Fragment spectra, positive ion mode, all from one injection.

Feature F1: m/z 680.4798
260.172 210
264.267 316 C18H34N+
282.279 228 C18H36NO+
292.299 446 C20H38N+
439.204 210 C26H32O4P+
495.266 480 C30H40O4P+
551.326 999 C34H48O4P+
552.330 378
553.329 195
607.391 870 C38H56O4P+ (C4H11N lost)
608.392 461
663.454 579 C42H64O4P+ (NH3 lost)
664.459 349 C42H65O4P+•
665.467 212
Tentative composition C42H67NO4P+. (p = 0.57). Eluted at 11.5 min.

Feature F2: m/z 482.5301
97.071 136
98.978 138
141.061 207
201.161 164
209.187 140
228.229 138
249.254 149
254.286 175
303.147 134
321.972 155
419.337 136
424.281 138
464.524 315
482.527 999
Ion formula C32H68NO+; adduct and structure open. This scan alone may not settle the call. Some main peaks are unassigned, so the spectrum may be mixed. Eluted at 9.0 min.

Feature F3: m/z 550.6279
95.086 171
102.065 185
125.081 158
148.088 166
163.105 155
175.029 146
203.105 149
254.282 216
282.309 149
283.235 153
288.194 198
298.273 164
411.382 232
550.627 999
Tentative composition C38H80N+. Some main peaks are unassigned, so the spectrum may be mixed. Eluted at 9.7 min.

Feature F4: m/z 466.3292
84.080 131 C5H10N+
98.982 95
124.011 101
133.086 189
175.045 108
270.250 113
285.169 96
294.317 999 C20H40N+
295.320 398
312.328 487 C20H42NO+
313.332 101
383.132 117
392.296 142
448.324 131
A weak lead: LPE O-18:1, C23H48NO6P, [M+H]+. (p = 0.57). Eluted at 7.7 min.

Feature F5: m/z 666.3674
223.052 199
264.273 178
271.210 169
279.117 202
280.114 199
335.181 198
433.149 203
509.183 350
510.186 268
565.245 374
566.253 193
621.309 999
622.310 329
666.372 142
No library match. No confident formula. Neutral losses: C2H7N to 621.309. Eluted at 9.9 min.

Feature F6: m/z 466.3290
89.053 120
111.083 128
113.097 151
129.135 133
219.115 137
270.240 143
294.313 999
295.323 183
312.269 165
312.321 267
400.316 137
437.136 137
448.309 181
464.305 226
Tentative composition C23H49NO6P+. Eluted at 7.7 min.

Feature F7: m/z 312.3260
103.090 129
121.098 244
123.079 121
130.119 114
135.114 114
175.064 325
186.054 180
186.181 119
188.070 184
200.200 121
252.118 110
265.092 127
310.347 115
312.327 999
Tentative composition C20H42NO+. This scan alone may not settle the call. Some main peaks are unassigned, so the spectrum may be mixed. Eluted at 10.0 min.

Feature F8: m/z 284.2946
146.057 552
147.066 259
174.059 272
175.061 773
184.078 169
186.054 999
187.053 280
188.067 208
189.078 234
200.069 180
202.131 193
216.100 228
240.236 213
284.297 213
Tentative composition C18H38NO+. Some main peaks are unassigned, so the spectrum may be mixed. Eluted at 10.0 min.

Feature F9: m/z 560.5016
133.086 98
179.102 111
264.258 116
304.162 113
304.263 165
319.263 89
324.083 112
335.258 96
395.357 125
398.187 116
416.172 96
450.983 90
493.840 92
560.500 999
Ion formula C34H67NNaO3+; adduct and structure open. This ion alone may not settle the call. Eluted at 8.3 min.

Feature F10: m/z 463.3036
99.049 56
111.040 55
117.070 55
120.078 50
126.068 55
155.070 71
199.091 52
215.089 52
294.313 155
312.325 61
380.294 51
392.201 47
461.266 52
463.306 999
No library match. No confident formula. Fragments with one fitting formula: 117.070 C9H9+. Eluted at 7.6 min.

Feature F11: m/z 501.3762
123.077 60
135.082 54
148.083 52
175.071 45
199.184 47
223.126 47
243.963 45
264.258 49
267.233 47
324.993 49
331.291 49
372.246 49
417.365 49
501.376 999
Tentative composition C26H54NaO7+. This ion alone may not settle the call. Eluted at 8.5 min.

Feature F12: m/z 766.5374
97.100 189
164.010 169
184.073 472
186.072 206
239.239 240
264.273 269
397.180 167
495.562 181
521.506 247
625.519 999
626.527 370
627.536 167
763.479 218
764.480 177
Tentative composition C43H77NO8P+. Eluted at 9.4 min.

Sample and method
Study organism: Pseudomonas aeruginosa group
Mass spectrometer: maXis
Health: cystic fibrosis
Setting: pH 5.5
Material: sputum culture in artificial CF medium
Title: WinCF pH Experiments
Tags: cystic fibrosis
MassIVE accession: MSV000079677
